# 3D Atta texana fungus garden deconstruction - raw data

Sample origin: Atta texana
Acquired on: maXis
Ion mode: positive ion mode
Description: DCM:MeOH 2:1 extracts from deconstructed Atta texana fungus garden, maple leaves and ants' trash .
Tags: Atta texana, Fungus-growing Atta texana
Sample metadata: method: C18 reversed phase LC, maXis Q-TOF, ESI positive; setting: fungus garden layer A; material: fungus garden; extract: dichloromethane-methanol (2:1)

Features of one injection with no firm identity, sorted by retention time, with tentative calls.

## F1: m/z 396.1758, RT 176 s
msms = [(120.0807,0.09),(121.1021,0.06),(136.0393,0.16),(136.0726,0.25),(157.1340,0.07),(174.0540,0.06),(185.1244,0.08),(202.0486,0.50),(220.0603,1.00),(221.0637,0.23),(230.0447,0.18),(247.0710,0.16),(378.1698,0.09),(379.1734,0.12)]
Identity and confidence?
By mass alone: 157.1340 C8H17N2O+, 120.0807 C8H10N+.

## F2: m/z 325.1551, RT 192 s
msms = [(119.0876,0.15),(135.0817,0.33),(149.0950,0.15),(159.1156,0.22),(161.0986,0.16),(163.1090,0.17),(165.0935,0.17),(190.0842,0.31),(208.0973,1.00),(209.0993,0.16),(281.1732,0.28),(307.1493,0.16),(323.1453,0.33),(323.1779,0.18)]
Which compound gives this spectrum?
Unassigned.

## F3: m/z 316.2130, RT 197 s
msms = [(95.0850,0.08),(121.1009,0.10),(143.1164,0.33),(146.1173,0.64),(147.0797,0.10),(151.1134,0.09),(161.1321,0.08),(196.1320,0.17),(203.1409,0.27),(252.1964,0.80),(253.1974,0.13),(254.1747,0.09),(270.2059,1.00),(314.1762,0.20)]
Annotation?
Precursor loses CH2O2 + H2O to 252.1964. By mass alone: 121.1009 C9H13+, 95.0850 C7H11+. Tentative formulas, best first: C16H30NO5+ (score 0.29, explains 59%).

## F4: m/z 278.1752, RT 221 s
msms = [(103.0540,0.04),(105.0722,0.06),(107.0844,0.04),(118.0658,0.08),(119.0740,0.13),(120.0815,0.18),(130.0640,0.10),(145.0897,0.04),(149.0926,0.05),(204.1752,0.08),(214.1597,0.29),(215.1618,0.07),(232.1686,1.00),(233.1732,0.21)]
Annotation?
Precursor loses CH2O2 + H2O to 214.1597. Tentative formulas, best first: C16H24NO3+ (score 0.92, explains 41%). Top candidate: [M+H]+ of C16H23NO3. Assuming C16H24NO3+: peaks explained: 232.1686 C15H22NO+, 214.1597 C15H20N+, 204.1752 C14H22N+, 120.0815 C8H10N+, 118.0658 C8H8N+, 103.0540 C8H7+.

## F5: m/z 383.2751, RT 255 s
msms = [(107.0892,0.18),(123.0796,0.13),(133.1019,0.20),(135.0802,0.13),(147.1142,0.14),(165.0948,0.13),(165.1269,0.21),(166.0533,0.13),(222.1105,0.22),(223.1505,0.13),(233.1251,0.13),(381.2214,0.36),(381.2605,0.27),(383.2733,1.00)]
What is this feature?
Unknown.

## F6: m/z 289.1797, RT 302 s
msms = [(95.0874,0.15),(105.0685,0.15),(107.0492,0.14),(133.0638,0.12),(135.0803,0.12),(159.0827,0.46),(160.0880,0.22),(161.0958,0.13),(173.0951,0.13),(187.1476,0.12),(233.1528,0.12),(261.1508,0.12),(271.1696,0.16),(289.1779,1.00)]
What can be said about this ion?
Precursor loses H2O to 271.1696. By mass alone: 135.0803 C9H11O+, 107.0492 C7H7O+.

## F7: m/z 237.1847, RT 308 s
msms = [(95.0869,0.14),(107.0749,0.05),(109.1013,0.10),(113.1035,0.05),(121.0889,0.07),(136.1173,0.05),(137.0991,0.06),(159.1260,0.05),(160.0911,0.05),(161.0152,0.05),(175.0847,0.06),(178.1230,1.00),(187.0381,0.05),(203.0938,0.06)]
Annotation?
Best ion formula, uncertain: C15H25O2+. Much of the strong signal is not assigned to this ion.

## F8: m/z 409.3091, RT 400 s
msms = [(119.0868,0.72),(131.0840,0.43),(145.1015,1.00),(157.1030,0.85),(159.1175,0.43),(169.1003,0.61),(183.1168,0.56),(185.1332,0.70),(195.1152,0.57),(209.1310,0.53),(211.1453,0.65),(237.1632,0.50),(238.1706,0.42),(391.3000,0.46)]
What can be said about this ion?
Best ion formula, uncertain: C28H41O2+.

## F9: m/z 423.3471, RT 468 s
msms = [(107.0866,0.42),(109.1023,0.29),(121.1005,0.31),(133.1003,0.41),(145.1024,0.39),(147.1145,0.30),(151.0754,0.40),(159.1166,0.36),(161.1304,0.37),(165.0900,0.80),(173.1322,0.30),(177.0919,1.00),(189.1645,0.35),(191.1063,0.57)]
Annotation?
By mass alone: 173.1322 C13H17+, 159.1166 C12H15+, 121.1005 C9H13+.
